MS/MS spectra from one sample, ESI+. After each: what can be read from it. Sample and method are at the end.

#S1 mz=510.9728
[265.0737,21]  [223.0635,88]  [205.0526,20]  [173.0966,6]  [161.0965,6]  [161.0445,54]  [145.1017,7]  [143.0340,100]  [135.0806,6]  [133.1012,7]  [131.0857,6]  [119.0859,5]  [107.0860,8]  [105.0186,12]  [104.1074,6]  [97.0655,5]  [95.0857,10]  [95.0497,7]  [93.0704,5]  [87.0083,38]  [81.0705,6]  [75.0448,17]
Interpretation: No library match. Formula: undetermined. Fragments with one fitting formula: 135.0806 C9H11O+, 131.0857 C10H11+, 119.0859 C9H11+, 107.0860 C8H11+, 105.0186 C3H5O4+, 104.1074 C5H14NO+, 97.0655 C6H9O+, 95.0857 C7H11+, 95.0497 C6H7O+, 93.0704 C7H9+, 87.0083 C3H3O3+, 81.0705 C6H9+, 75.0448 C3H7O2+. Retention time: 7.8 min.

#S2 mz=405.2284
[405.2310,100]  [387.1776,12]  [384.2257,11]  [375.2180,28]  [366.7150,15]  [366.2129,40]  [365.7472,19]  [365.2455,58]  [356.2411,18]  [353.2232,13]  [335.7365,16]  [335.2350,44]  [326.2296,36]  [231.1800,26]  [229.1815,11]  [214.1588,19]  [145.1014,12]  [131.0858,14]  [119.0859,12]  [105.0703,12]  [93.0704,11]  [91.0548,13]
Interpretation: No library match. Formula: undetermined. Fragments with one fitting formula: 131.0858 C10H11+, 119.0859 C9H11+, 105.0703 C8H9+, 93.0704 C7H9+, 91.0548 C7H7+. Often a marker: 91.0548 (benzyl or tropylium); isomers are possible. Retention time: 7.8 min.

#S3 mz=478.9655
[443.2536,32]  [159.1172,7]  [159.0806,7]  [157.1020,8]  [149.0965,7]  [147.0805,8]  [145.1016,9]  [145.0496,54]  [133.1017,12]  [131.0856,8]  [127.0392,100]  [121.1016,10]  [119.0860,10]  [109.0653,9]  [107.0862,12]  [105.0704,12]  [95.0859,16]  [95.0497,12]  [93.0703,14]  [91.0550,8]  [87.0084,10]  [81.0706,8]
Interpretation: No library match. Formula: undetermined. Fragments with one fitting formula: 159.1172 C12H15+, 157.1020 C12H13+, 149.0965 C10H13O+, 131.0856 C10H11+, 127.0392 C6H7O3+, 121.1016 C9H13+, 119.0860 C9H11+, 109.0653 C7H9O+, 107.0862 C8H11+, 105.0704 C8H9+, 95.0859 C7H11+, 95.0497 C6H7O+, 93.0703 C7H9+, 91.0550 C7H7+, 87.0084 C3H3O3+, 81.0706 C6H9+. Retention time: 8.3 min.

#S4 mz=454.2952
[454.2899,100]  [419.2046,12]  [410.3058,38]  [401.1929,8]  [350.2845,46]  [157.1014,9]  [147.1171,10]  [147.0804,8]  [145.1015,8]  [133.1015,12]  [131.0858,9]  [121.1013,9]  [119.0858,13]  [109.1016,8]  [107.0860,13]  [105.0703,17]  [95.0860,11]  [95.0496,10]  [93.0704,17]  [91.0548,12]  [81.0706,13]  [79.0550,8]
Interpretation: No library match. Ranked ion formulas (unconfirmed): C28H40NO4+, score 0.80. If right, neutral C28H39NO4, [M+H]+. Under C28H40NO4+: fragments: 410.3058 C27H40NO2+, 350.2845 C25H36N+, 157.1014 C12H13+, 147.1171 C11H15+, 147.0804 C10H11O+, 131.0858 C10H11+, 121.1013 C9H13+, 119.0858 C9H11+, 109.1016 C8H13+, 107.0860 C8H11+, 105.0703 C8H9+, 95.0860 C7H11+, 95.0496 C6H7O+, 93.0704 C7H9+, 91.0548 C7H7+, 81.0706 C6H9+, 79.0550 C6H7+. Mass differences fit CO2 to 410.3058. Retention time: 8.3 min.

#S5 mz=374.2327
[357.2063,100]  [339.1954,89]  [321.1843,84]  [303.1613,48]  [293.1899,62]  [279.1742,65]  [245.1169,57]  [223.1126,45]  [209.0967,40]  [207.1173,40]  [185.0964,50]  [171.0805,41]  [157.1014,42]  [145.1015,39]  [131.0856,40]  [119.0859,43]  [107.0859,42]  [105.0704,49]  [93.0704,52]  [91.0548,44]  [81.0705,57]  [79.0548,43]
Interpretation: C22H32NO4+; most likely C22H28O4 as [M+NH4]+. No structure assigned. Retention time: 8.4 min.
Peaks: 79.0548 C6H7+; 81.0705 C6H9+; 91.0548 C7H7+; 93.0704 C7H9+; 105.0704 C8H9+; 107.0859 C8H11+; 119.0859 C9H11+; 131.0856 C10H11+; 157.1014 C12H13+; 171.0805 C12H11O+; 185.0964 C13H13O+; 303.1613 C18H23O4+; 357.2063 C22H29O4+

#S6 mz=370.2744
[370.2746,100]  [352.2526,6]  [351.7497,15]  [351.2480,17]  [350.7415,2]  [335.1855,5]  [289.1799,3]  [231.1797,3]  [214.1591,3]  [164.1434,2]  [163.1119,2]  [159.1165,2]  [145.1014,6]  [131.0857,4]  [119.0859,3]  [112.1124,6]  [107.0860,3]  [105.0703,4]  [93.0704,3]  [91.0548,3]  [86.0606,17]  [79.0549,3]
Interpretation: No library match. Formula: undetermined. Fragments with one fitting formula: 164.1434 C11H18N+, 131.0857 C10H11+, 119.0859 C9H11+, 112.1124 C7H14N+, 107.0860 C8H11+, 105.0703 C8H9+, 93.0704 C7H9+, 91.0548 C7H7+, 86.0606 C4H8NO+, 79.0549 C6H7+. Often a marker: 91.0548 (benzyl or tropylium); isomers are possible. Retention time: 8.5 min.

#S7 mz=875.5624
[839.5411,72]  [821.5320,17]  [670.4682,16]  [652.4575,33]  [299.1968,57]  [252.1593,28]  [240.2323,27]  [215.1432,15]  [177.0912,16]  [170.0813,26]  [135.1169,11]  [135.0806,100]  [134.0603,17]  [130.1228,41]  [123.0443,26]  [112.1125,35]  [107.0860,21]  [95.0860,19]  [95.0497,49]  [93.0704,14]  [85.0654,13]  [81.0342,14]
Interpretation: Tentative composition C48H79N2O12+. Retention time: 8.5 min.
Peaks: 81.0342 C5H5O+; 85.0654 C5H9O+; 93.0704 C7H9+; 95.0497 C6H7O+; 95.0860 C7H11+; 107.0860 C8H11+; 112.1125 C7H14N+; 123.0443 C7H7O2+; 130.1228 C7H16NO+; 134.0603 C8H8NO+; 135.0806 C9H11O+; 135.1169 C10H15+; 170.0813 C8H12NO3+; 177.0912 C11H13O2+; 215.1432 C15H19O+; 240.2323 C15H30NO+; 299.1968 C15H27N2O4+

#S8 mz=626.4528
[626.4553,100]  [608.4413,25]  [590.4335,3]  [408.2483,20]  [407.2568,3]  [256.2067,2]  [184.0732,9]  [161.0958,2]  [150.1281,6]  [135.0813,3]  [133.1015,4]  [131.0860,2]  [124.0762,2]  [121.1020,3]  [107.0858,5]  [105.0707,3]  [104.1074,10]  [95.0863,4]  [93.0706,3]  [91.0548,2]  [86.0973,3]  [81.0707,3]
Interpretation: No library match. Formula: undetermined. Mass differences fit 2 H2O to 590.4335. Fragments with one fitting formula: 150.1281 C10H16N+, 135.0813 C9H11O+, 131.0860 C10H11+, 124.0762 C7H10NO+, 121.1020 C9H13+, 107.0858 C8H11+, 105.0707 C8H9+, 104.1074 C5H14NO+, 95.0863 C7H11+, 93.0706 C7H9+, 91.0548 C7H7+, 86.0973 C5H12N+, 81.0707 C6H9+. Often a marker: 104.1074 (choline); isomers are possible. Retention time: 8.5 min.

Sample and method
Source given for the study: environmental samples
MS platform: Q Exactive
Preparation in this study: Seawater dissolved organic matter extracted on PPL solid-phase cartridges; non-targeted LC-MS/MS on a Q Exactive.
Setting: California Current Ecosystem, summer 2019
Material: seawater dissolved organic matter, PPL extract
Extract: PPL solid-phase extraction
Study: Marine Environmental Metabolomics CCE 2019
